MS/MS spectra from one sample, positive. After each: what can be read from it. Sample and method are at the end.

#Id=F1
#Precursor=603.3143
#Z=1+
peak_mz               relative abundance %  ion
70.0655               77                    C4H8N+
72.0811               6                     C4H10N+
98.0601               4
130.0500              9                     C5H8NO3+
136.0758              24                    C8H10NO+
147.0765              42                    C5H11N2O3+
169.1336              22                    C9H17N2O+
197.1285              21                    C10H17N2O2+
227.1031              8
233.1285              9                     C13H17N2O2+
244.1294              100                   C10H18N3O4+
245.1326              6
261.1237              4                     C14H17N2O3+
360.1921              3
407.1930              6                     C19H27N4O6+ (loss of C10H16N2O2)
603.3145              4                     precursor
Interpretation: [M+H]+ of C29H42N6O8; probably CC(C)C(N)C(=O)N1CCCC1C(=O)NC(Cc1ccc(O)cc1)C(=O)N1CCCC1C(=O)NC(CCC(N)=O)C(=O)O or a near isomer. Likely class: Polypeptides. RT = 2.2 min.
Chance of each structure for C29H42N6O8 [M+H]+: CC(C)C(N)C(=O)N1CCCC1C(=O)NC(Cc1ccc(O)cc1)C(=O)N1CCCC1C(=O)NC(CCC(N)=O)C(=O)O 79%; none of these 21%

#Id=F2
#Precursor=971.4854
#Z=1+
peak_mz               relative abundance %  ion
70.0655               12                    C4H8N+
84.0809               6                     C5H10N+
110.0714              62                    C5H8N3+
129.1024              5                     C6H13N2O+
138.0665              4                     C6H8N3O+
162.1027              8                     C9H12N3+
166.0612              25                    C7H8N3O2+
178.1342              5                     C10H16N3+
207.1245              11                    C10H15N4O+
217.1089              20                    C11H13N4O+
223.1554              16                    C11H19N4O+
235.1192              100                   C11H15N4O2+
236.1221              5
251.1506              17                    C12H19N4O2+
326.1727              5                     C16H20N7O+
336.1569              4                     C17H18N7O+
354.1675              47                    C17H20N7O2+
Interpretation: Tentative composition C46H63N14O10+. RT = 2.4 min

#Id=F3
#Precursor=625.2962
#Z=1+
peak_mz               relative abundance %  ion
70.0656               21                    C4H8N+
72.0810               4                     C4H10N+
84.0445               6                     C4H6NO+
84.0811               5                     C5H10N+
86.0965               6                     C5H12N+
117.0539              4                     C5H9O3+
129.1020              6                     C6H13N2O+
138.0529              6                     C5H9NNaO2+
151.0483              10                    C5H8N2NaO2+
152.0323              6                     C5H7NNaO3+
166.9800              4                     CH4NaO8+
167.1348              4
169.0585              13                    C5H10N2NaO3+
169.1337              8                     C9H17N2O+
191.1149              6
197.1286              5                     C10H17N2O2+
204.0632              11                    C9H11NNaO3+
218.1274              6
219.1102              6                     C10H16N2NaO2+
237.1207              15                    C10H18N2NaO3+
266.1104              21
301.1172              7                     C15H14N6Na+
354.1794              45                    C18H25N3NaO3+
355.1843              6
364.1626              5
382.1742              9                     C19H25N3NaO4+
400.1852              48                    C19H27N3NaO5+
401.1827              5
451.2331              6
479.2347              6                     C20H34N5NaO7+•
497.2373              57                    C24H34N4NaO6+ (loss of C5H8N2O2)
498.2397              8
580.2728              20                    C28H39N5NaO7+ (loss of CH3NO)
581.1066              5
608.2679              8                     C29H39N5NaO8+ (loss of NH3)
625.2960              100                   precursor
Interpretation: [M+Na]+ of C29H42N6O8; probably CC(C)C(N)C(=O)N1CCCC1C(=O)NC(Cc1ccc(O)cc1)C(=O)N1CCCC1C(=O)NC(CCC(N)=O)C(=O)O or a near isomer. Likely class: Polypeptides. RT = 2.2 min.
Chance of each structure for C29H42N6O8 [M+Na]+: CC(C)C(N)C(=O)N1CCCC1C(=O)NC(Cc1ccc(O)cc1)C(=O)N1CCCC1C(=O)NC(CCC(N)=O)C(=O)O 71%; none of these 29%

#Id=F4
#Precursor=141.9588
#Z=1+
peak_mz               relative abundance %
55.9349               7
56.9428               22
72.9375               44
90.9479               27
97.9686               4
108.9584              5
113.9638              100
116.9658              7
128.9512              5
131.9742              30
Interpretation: Likely inorganic or metal-containing ion. RT = 2.0 min

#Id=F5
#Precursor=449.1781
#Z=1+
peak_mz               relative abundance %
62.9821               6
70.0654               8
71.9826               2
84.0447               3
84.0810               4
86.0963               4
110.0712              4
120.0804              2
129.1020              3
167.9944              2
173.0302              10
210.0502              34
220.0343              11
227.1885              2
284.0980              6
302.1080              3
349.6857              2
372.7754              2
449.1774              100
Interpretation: Fragments with one fitting formula: 129.1020 C6H13N2O+, 120.0804 C8H10N+, 110.0712 C5H8N3+, 86.0963 C5H12N+, 84.0810 C5H10N+, 84.0447 C4H6NO+, 70.0654 C4H8N+. Often a marker: 70.0654 (proline immonium); isomers are possible. Formula: undetermined. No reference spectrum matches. RT = 2.1 min

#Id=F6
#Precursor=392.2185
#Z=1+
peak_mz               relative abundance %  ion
70.0655               100                   C4H8N+
86.0966               15                    C5H12N+
182.0813              3
183.1493              9                     C10H19N2O+
211.1442              8                     C11H19N2O2+ (loss of C9H11NO3)
279.1342              64                    C14H19N2O4+ (loss of C6H11NO)
280.1374              5
392.2183              5                     precursor
Interpretation: [M+H]+ of C20H29N3O5; a weak lead is Ile-Pro-Tyr, CCC(C)C(N)C(=O)N1CCCC1C(=O)NC(Cc1ccc(O)cc1)C(=O)O or something close to it. RT = 2.4 min.
Chance of each structure for C20H29N3O5 [M+H]+: Ile-Pro-Tyr, CCC(C)C(N)C(=O)N1CCCC1C(=O)NC(Cc1ccc(O)cc1)C(=O)O 29%; Leu-Pro-Tyr, CC(C)CC(N)C(=O)N1CCCC1C(=O)NC(Cc1ccc(O)cc1)C(=O)O 15%; none of these 56%

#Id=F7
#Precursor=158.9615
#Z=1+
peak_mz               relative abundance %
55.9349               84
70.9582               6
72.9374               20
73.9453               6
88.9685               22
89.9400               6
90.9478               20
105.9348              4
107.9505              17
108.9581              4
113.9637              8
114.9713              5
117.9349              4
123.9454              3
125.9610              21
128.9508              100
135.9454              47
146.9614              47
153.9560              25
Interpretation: Likely inorganic or metal-containing ion. RT = 2.1 min

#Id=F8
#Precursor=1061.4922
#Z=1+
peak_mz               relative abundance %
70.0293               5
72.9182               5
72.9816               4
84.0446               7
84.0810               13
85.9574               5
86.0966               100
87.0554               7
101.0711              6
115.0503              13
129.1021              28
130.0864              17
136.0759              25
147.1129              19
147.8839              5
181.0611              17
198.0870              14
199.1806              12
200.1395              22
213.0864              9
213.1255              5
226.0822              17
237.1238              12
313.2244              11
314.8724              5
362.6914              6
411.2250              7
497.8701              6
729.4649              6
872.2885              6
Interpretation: Fragments with one fitting formula: 147.1129 C6H15N2O2+, 136.0759 C8H10NO+, 130.0864 C6H12NO2+, 129.1021 C6H13N2O+, 115.0503 C4H7N2O2+, 101.0711 C4H9N2O+, 87.0554 C3H7N2O+, 86.0966 C5H12N+, 84.0810 C5H10N+, 84.0446 C4H6NO+. Often a marker: 136.0759 (tyrosine immonium), 86.0966 (leucine or isoleucine immonium); isomers are possible. Formula: undetermined. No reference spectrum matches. RT = 2.4 min

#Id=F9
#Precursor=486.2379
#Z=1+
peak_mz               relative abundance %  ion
56.0500               4
70.0655               64                    C4H8N+
84.0444               4                     C4H6NO+
84.0810               100                   C5H10N+
85.0844               5
86.0965               7                     C5H12N+
91.8673               7
96.0811               4
101.1073              7                     C5H13N2+
102.0551              7                     C4H8NO2+
104.0529              18                    C4H10NS+
110.0714              12                    C5H8N3+
115.0862              6                     C5H11N2O+
129.1022              47                    C6H13N2O+
139.1230              8                     C8H15N2+
153.1024              44                    C8H13N2O+
167.1187              4                     C9H15N2O+
181.0971              4                     C9H13N2O2+
183.1489              5                     C10H19N2O+
195.1125              8                     C10H15N2O2+
197.1284              5                     C10H17N2O2+
201.1057              30                    C9H17N2OS+
223.1073              5                     C11H15N2O3+
227.1027              4                     C10H15N2O4+
229.1012              10
240.1347              15                    C11H18N3O3+
241.1197              11
258.1450              32                    C11H20N3O4+
296.1614              6                     C14H22N3O4+ (loss of C7H14N2O2S)
333.8342              4
340.1346              8
349.9351              4
389.1874              16
410.2397              5                     C19H32N5O5+ (loss of C2H4OS)
461.0500              4
486.2383              17                    precursor
Interpretation: Tentative composition C21H36N5O6S+. RT = 2.2 min.
Chance of each structure for C21H35N5O6S [M+H]+: CSCCC1NC(=O)C2CCCN2C(=O)C(CCC(=O)O)NC(=O)C(CCCCN)NC1=O (in silico) 7%; CSCCC1NC(=O)C2CCCN2C(=O)C(CCCCN)NC(=O)C(CCC(=O)O)NC1=O (in silico) 3%; none of these 90%

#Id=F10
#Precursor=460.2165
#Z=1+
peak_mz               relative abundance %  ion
70.0654               8                     C4H8N+
72.0811               7                     C4H10N+
84.0444               12                    C4H6NO+
84.0810               13                    C5H10N+
86.0969               4                     C5H12N+
91.8669               3
101.0712              5                     C4H9N2O+
117.0154              3                     C2H6NaO4+
129.1022              21                    C6H13N2O+
210.1214              21                    C8H17N3NaO2+
225.9023              2
235.1544              3                     C11H23O5+
264.8772              3
267.1427              4                     C10H20N4NaO3+ (loss of C10H11NO3)
267.7503              3
297.1537              6                     C11H22N4NaO4+ (loss of C9H9NO2)
353.1681              6                     C15H26N2NaO6+ (loss of C5H5N3)
362.3308              3
366.8655              4
430.2051              6                     C19H29N5NaO5+ (loss of CH2O)
442.2054              13                    C20H29N5NaO5+ (loss of H2O)
460.2166              100                   precursor
Interpretation: Tentative composition C20H31N5NaO6+. A better scan would help confirm this. RT = 2.0 min

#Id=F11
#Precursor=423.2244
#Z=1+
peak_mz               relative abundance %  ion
84.0446               4                     C4H6NO+
84.0809               24                    C5H10N+
120.0808              5                     C8H10N+
129.1023              100                   C6H13N2O+
222.1237              10                    C11H16N3O2+
240.1344              29                    C11H18N3O3+ (loss of C9H13NO3)
258.1432              3
405.2136              7                     C20H29N4O5+ (loss of H2O)
423.2228              4                     precursor
Interpretation: [M+H]+ of C20H30N4O6; probably Glu-Lys-Phe, NCCCCC(NC(=O)C(N)CCC(=O)O)C(=O)NC(Cc1ccccc1)C(=O)O or a near isomer. RT = 2.0 min.
Chance of each structure for C20H30N4O6 [M+H]+: Glu-Lys-Phe, NCCCCC(NC(=O)C(N)CCC(=O)O)C(=O)NC(Cc1ccccc1)C(=O)O 75%; none of these 25%

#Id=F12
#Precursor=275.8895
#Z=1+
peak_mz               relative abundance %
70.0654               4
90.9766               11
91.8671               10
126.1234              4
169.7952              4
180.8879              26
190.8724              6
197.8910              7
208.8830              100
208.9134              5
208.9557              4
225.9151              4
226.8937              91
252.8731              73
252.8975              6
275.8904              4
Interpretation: Likely inorganic or metal-containing ion. RT = 1.9 min

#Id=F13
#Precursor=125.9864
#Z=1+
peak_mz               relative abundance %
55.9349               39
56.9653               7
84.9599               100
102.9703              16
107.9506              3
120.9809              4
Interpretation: Probably not a sample metabolite as such: calcium adduct ion, CaC3H4NO2+. RT = 2.1 min

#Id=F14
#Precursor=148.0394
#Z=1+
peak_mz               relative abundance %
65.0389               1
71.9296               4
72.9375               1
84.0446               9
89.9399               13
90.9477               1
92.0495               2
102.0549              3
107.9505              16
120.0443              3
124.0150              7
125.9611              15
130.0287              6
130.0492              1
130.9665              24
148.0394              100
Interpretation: The ion is C8H6NO2+. A better scan would help confirm this. RT = 2.0 min

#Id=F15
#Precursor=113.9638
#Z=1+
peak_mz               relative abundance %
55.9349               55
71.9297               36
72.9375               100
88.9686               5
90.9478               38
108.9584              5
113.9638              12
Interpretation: Likely inorganic or metal-containing ion. RT = 2.2 min

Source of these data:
Species: Pseudomonas psychrophila
Instrument: Q Exactive
Preparation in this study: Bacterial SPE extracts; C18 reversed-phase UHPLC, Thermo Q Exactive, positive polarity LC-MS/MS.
Run details: method: C18 RP, positive, Q Exactive
Title: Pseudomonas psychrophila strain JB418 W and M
